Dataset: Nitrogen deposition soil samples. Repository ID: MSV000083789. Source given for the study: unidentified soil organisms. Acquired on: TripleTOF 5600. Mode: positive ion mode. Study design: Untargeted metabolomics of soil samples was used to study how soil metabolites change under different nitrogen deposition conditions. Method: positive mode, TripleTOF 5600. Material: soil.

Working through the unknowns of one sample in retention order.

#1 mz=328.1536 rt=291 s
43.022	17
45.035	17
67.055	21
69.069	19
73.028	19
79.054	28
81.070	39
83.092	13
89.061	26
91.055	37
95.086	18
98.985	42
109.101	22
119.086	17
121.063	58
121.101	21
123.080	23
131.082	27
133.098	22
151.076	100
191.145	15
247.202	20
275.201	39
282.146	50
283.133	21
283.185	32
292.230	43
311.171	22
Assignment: Losses from the precursor: CH3NO to 283.133. Low-mass fragments fit 121.101 C9H13+, 95.086 C7H11+, 91.055 C7H7+, 89.061 C4H9O2+, 79.054 C6H7+, 73.028 C3H5O2+, 69.069 C5H9+, 67.055 C5H7+.

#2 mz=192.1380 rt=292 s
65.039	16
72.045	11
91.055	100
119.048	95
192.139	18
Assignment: [M+H]+ of C12H17NO, probably DEET, CCN(CC)C(=O)c1cccc(C)c1. Likely class: Benzene and substituted derivatives.
Structure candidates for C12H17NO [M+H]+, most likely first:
DEET, CCN(CC)C(=O)c1cccc(C)c1, p=0.87
something else, p=0.13

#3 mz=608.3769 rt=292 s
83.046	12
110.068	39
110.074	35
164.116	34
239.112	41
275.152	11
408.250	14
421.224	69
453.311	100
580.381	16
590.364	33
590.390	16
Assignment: Losses from the precursor: H2O to 590.364, CO to 580.381.

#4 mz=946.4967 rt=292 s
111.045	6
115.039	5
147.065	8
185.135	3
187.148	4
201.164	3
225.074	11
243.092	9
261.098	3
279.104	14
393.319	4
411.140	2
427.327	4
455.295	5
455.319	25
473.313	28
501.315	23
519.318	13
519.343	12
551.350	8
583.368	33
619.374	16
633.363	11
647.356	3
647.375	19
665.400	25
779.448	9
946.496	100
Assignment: Tentative composition C46H76NO19+.

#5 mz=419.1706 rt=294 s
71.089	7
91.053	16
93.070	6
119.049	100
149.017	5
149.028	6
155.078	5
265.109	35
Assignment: Likely formula C22H26O8 ([M+H]+, ion C22H27O8+). A better scan would help confirm this.

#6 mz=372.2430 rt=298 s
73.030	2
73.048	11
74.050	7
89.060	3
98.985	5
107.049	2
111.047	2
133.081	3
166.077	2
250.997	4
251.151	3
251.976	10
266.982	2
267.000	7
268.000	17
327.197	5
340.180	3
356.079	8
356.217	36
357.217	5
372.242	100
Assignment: Tentative composition C25H30N3+.

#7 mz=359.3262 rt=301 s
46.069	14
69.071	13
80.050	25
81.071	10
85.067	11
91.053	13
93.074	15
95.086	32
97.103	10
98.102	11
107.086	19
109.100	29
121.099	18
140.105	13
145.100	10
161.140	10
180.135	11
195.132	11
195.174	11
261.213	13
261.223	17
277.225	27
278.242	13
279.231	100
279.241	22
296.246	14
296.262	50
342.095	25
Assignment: Tentative composition C20H43N2O3+. The call may need more than this one scan. Some main peaks are unassigned, so the spectrum may be mixed.

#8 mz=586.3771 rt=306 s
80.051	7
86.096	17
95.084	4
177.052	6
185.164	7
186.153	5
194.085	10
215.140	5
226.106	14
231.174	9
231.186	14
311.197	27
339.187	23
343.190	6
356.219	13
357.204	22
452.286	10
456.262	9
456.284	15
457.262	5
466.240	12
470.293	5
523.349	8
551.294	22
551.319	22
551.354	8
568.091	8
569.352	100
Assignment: Losses from the precursor: NH3 to 569.352. Low-mass fragments fit 86.096 C5H12N+, 80.051 C5H6N+.

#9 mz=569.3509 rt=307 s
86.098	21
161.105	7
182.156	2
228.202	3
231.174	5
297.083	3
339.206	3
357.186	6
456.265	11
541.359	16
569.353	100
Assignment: Losses from the precursor: CO to 541.359. Low-mass fragments fit 86.098 C5H12N+.

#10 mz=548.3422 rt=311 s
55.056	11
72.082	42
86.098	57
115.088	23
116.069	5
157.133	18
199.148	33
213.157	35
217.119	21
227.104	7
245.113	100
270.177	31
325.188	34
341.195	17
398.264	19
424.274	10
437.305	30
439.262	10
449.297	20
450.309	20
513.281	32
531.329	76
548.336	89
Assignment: Low-mass fragments fit 86.098 C5H12N+, 72.082 C4H10N+.

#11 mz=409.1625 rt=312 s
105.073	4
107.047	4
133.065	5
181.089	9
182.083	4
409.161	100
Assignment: Tentative composition C22H26NaO6+. This ion alone may not settle the call.

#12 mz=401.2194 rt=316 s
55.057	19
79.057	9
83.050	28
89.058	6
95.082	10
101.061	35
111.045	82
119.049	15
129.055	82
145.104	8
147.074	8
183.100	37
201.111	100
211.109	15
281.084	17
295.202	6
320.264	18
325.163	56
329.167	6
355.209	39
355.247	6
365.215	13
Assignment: Tentative composition C20H33O8+. A better scan would help confirm this.

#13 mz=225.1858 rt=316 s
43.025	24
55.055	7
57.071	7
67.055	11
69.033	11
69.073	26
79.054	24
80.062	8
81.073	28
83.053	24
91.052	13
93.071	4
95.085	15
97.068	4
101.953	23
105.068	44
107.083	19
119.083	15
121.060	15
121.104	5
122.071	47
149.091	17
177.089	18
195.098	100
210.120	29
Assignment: Tentative composition C14H25O2+. A better scan would help confirm this.

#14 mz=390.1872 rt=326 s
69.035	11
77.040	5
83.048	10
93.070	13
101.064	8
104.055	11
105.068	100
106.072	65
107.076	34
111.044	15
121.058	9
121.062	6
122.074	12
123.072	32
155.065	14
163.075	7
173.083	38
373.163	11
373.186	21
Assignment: Losses from the precursor: NH3 to 373.163. Low-mass fragments fit 93.070 C7H9+.

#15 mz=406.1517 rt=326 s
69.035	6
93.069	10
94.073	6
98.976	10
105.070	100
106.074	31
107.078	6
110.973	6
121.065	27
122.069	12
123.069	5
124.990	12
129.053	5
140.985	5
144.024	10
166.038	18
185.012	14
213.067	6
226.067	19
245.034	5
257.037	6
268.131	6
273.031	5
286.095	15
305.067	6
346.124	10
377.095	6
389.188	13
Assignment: Low-mass fragments fit 105.070 C8H9+, 69.035 C4H5O+.

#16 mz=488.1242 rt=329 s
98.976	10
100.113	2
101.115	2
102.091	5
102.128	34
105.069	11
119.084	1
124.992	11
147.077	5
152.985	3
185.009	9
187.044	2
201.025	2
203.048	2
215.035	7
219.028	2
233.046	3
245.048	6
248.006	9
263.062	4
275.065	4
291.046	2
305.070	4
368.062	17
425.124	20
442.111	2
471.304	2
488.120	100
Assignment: Low-mass fragments fit 102.128 C6H16N+, 100.113 C6H14N+.

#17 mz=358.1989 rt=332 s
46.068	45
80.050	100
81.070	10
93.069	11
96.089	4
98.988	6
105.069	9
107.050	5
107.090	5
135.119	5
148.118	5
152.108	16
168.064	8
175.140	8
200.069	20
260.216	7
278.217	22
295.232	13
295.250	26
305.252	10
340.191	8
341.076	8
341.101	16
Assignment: Tentative composition C21H28NO4+. A better scan would help confirm this.

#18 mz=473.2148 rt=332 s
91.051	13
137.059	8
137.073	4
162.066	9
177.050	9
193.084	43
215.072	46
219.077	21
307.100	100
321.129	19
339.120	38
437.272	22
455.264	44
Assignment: Tentative composition C26H33O8+. A better scan would help confirm this. Some main peaks are unassigned, so the spectrum may be mixed.

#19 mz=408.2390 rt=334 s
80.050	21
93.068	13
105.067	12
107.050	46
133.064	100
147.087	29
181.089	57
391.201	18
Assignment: Ion formula C22H34NO6+; adduct and structure open.
